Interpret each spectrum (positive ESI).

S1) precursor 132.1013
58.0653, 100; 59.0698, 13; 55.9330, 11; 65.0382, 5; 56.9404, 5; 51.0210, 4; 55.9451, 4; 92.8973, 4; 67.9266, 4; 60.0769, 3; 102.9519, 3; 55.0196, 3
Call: C6H14NO2+; most likely C6H13NO2 as [M+H]+. No structure assigned. Likely class: Carboxylic acids and derivatives. Elutes at 11 s.
Annotated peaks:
- m/z 58.0653 C3H8N+
- m/z 65.0382 C5H5+

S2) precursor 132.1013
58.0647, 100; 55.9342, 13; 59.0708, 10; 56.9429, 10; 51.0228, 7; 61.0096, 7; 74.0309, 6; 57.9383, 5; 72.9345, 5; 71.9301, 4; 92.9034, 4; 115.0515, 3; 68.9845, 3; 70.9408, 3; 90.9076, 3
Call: C6H14NO2+; most likely C6H13NO2 as [M+H]+. No structure assigned. Elutes at 14 s.
Annotated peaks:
- m/z 51.0228 C4H3+
- m/z 58.0647 C3H8N+

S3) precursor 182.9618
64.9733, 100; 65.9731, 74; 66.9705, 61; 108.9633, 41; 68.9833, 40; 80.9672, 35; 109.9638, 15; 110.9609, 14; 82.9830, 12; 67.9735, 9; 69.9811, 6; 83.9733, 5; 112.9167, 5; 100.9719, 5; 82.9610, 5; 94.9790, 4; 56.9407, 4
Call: Likely inorganic or metal-containing ion. Elutes at 15 s.

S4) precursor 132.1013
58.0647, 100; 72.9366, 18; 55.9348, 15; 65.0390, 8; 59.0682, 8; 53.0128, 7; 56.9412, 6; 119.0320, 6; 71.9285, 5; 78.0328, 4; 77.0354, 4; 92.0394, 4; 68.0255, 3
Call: C6H14NO2+; most likely C6H13NO2 as [M+H]+. No structure assigned. Likely class: Carboxylic acids and derivatives. Elutes at 20 s.
Annotated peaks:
- m/z 58.0647 C3H8N+
- m/z 65.0390 C5H5+

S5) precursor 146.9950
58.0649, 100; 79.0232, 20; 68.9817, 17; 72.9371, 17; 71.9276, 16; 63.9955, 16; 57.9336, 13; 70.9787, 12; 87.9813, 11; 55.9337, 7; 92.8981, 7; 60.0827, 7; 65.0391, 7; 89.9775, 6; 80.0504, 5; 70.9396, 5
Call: Likely inorganic or metal-containing ion. This scan alone may not settle the call. Elutes at 22 s.

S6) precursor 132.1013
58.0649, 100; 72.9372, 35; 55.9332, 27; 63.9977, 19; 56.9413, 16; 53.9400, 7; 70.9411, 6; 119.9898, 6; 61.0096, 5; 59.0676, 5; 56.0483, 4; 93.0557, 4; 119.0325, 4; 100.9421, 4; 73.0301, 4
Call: C6H14NO2+; most likely C6H13NO2 as [M+H]+. No structure assigned. Elutes at 22 s.
Annotated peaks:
- m/z 56.0483 C3H6N+
- m/z 58.0649 C3H8N+

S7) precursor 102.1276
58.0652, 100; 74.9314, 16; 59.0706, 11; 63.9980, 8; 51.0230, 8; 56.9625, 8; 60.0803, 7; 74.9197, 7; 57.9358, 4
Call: C6H16N+; most likely C6H15N as [M+H]+. No structure assigned. This scan alone may not settle the call. Elutes at 22 s.
Candidates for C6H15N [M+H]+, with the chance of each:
- methanidyl(pentan-2-yl)azanium, [CH2-][NH2+]C(C)CCC: 0.18
- Dipropylamine, CCCNCCC: 0.07
- 1,3-Dimethylbutylamine, CC(C)CC(C)N: 0.06
- other: 0.69
Annotated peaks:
- m/z 58.0652 C3H8N+
- m/z 60.0803 C3H10N+

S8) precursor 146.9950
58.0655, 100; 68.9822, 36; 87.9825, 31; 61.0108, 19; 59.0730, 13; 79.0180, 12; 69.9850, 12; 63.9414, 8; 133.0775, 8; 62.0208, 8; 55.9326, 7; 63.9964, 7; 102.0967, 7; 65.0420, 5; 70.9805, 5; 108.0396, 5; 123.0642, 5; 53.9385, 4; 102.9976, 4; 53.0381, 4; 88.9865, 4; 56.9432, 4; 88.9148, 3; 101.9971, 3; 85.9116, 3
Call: Likely inorganic or metal-containing ion. This scan alone may not settle the call. Elutes at 22 s.

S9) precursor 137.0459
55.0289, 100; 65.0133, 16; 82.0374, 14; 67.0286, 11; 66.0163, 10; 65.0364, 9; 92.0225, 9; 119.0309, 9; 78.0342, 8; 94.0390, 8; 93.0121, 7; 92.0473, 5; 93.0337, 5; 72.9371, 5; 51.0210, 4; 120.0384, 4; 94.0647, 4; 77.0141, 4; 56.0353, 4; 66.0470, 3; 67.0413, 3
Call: C5H5N4O+; most likely C5H4N4O as [M+H]+. No structure assigned. This scan alone may not settle the call. Elutes at 23 s.
Candidates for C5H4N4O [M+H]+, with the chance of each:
- Hypoxanthine, Oc1ncnc2nc[nH]c12: 0.26
- Allopurinol, Oc1ncnc2n[nH]cc12: 0.19
- 8H-purin-2-ol, Oc1ncc2c(n1)=NCN=2: 0.05
- 1H-imidazo[4,5-d][1,2,6]oxadiazepine, C1=NOC=Nc2nc[nH]c21: 0.03
- other: 0.47
Annotated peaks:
- m/z 55.0289 C2H3N2+
- m/z 65.0133 C3HN2+
- m/z 67.0286 C3H3N2+
- m/z 94.0390 C4H4N3+

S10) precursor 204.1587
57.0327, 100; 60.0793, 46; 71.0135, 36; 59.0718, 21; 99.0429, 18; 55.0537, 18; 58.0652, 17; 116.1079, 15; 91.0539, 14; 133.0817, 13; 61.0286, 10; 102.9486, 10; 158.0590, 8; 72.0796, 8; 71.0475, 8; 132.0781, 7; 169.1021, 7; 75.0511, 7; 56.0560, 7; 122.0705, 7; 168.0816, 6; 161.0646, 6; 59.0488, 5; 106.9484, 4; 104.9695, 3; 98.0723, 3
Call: C10H22NO3+; most likely C10H22NO3 as [M]+. No structure assigned. Elutes at 24 s.
Candidates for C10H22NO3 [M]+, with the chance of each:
- CCOC(=O)CC(O)CC[N+](C)(C)C (in silico): 0.17
- other: 0.83
Annotated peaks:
- m/z 55.0537 C4H7+
- m/z 57.0327 C3H5O+
- m/z 58.0652 C3H8N+
- m/z 59.0488 C3H7O+
- m/z 60.0793 C3H10N+
- m/z 61.0286 C2H5O2+
- m/z 71.0135 C3H3O2+
- m/z 72.0796 C4H10N+
- m/z 91.0539 C7H7+
- m/z 99.0429 C5H7O2+
- m/z 116.1079 C6H14NO+

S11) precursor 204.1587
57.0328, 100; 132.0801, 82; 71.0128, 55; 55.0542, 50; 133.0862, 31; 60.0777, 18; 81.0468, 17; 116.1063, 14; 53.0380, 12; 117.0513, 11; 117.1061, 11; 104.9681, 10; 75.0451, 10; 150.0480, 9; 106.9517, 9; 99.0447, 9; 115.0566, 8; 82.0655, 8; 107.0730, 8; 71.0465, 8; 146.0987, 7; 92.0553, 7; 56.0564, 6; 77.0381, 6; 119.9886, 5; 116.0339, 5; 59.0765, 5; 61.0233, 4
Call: Tentative composition C10H22NO3+. Elutes at 25 s.
Annotated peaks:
- m/z 53.0380 C4H5+
- m/z 55.0542 C4H7+
- m/z 57.0328 C3H5O+
- m/z 71.0128 C3H3O2+
- m/z 75.0451 C3H7O2+
- m/z 77.0381 C6H5+
- m/z 82.0655 C5H8N+
- m/z 99.0447 C5H7O2+
- m/z 116.1063 C6H14NO+

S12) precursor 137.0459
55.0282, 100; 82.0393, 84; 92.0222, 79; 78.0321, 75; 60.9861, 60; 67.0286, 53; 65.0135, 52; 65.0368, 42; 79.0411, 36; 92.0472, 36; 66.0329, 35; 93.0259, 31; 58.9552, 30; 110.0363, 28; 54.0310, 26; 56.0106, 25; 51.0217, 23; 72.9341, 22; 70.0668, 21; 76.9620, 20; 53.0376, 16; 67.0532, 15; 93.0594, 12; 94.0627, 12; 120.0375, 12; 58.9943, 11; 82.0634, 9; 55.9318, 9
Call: Composition C5H5N4O+; not identified further. This scan alone may not settle the call. Much of the strong signal is not assigned to this ion. Elutes at 25 s.

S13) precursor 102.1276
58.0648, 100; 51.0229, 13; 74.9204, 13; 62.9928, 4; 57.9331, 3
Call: C6H16N+; most likely C6H15N as [M+H]+. No structure assigned. Likely class: Organonitrogen compounds. Elutes at 25 s.
Candidates, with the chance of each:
- Triethylamine, CCN(CC)CC as [M+H]+: 0.40
- trimethyl(propyl)azanium, CCC[N+](C)(C)C as [M]+: 0.22
- N,N-dimethylbutylamine, CCCCN(C)C as [M+H]+: 0.05
- diethyl(dimethyl)azanium, CC[N+](C)(C)CC as [M]+: 0.04
- other: 0.29
Annotated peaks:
- m/z 58.0648 C3H8N+

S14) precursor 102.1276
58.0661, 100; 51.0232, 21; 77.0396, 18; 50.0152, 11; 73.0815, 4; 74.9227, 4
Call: C6H16N+; most likely C6H15N as [M+H]+. No structure assigned. Likely class: Organonitrogen compounds. Elutes at 28 s.
Candidates, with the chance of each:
- Triethylamine, CCN(CC)CC as [M+H]+: 0.41
- trimethyl(propyl)azanium, CCC[N+](C)(C)C as [M]+: 0.06
- N,N-dimethylbutylamine, CCCCN(C)C as [M+H]+: 0.05
- hexylamine, CCCCCCN as [M+H]+: 0.03
- other: 0.45
Annotated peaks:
- m/z 58.0661 C3H8N+

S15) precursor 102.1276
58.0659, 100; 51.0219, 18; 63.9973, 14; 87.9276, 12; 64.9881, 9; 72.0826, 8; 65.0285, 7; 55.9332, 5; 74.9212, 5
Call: C6H16N+; most likely C6H15N as [M+H]+. No structure assigned. This scan alone may not settle the call. Elutes at 30 s.
Candidates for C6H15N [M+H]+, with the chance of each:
- Triethylamine, CCN(CC)CC: 0.30
- 1,3-Dimethylbutylamine, CC(C)CC(C)N: 0.09
- N,N-dimethylbutylamine, CCCCN(C)C: 0.07
- other: 0.54
Annotated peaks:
- m/z 58.0659 C3H8N+

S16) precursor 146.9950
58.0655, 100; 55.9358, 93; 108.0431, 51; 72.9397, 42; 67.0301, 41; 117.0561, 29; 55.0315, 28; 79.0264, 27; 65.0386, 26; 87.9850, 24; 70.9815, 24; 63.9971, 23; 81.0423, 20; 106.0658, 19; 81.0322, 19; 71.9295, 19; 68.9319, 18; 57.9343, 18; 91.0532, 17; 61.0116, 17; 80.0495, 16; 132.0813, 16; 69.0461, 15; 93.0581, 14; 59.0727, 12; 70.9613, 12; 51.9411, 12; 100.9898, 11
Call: Likely inorganic or metal-containing ion. This scan alone may not settle the call. Elutes at 30 s.

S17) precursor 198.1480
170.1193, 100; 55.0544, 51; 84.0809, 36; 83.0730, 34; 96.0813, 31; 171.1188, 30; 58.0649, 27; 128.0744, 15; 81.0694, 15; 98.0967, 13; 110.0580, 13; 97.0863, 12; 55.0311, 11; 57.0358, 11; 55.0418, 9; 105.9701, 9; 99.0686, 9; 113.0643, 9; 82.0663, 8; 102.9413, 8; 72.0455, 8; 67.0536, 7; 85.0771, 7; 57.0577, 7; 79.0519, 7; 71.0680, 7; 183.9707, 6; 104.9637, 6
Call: C11H20NO2+; most likely C11H19NO2 as [M+H]+. No structure assigned. Elutes at 31 s.
Candidates, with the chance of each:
- ethyl 2-cyano-2-propylpentanoate, CCCC(C#N)(CCC)C(=O)OCC as [M+H]+: 0.09
- ethyl 1-methyl-1-azoniabicyclo[2.2.2]octane-2-carboxylate, CCOC(=O)C1CC2CC[N+]1(C)CC2 as [M]+: 0.04
- other: 0.87
Annotated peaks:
- m/z 55.0544 C4H7+
- m/z 58.0649 C3H8N+
- m/z 67.0536 C5H7+
- m/z 72.0455 C3H6NO+
- m/z 81.0694 C6H9+
- m/z 82.0663 C5H8N+
- m/z 84.0809 C5H10N+
- m/z 96.0813 C6H10N+
- m/z 98.0967 C6H12N+

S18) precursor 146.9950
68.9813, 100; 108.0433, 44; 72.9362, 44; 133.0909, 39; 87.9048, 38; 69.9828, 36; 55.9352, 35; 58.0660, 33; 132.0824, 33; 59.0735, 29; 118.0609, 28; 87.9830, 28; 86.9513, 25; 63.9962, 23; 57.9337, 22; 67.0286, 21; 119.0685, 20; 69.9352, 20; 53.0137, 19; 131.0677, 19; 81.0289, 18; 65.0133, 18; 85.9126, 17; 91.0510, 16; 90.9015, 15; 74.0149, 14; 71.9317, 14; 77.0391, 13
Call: Likely inorganic or metal-containing ion. This scan alone may not settle the call. Elutes at 32 s.

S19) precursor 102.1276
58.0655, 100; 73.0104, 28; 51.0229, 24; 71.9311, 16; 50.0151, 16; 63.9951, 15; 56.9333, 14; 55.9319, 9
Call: Composition C6H16N+; not identified further. This scan alone may not settle the call. Elutes at 33 s.

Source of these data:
Species named by the depositors: Marine sponges, algae and tunicates
Study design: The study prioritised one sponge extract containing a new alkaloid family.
Preparation in this study: Ethanol extracts partitioned with n-BuOH, analysed by UPLC-QTOF-MS/MS (Agilent 6545); pure compounds run as authentic standards.
Sample: material: marine sponge n-BuOH extract; method: UPLC-QTOF MS/MS, Agilent 6545; extract: n-BuOH partition of EtOH extract
Study: Marine Specimens Lab
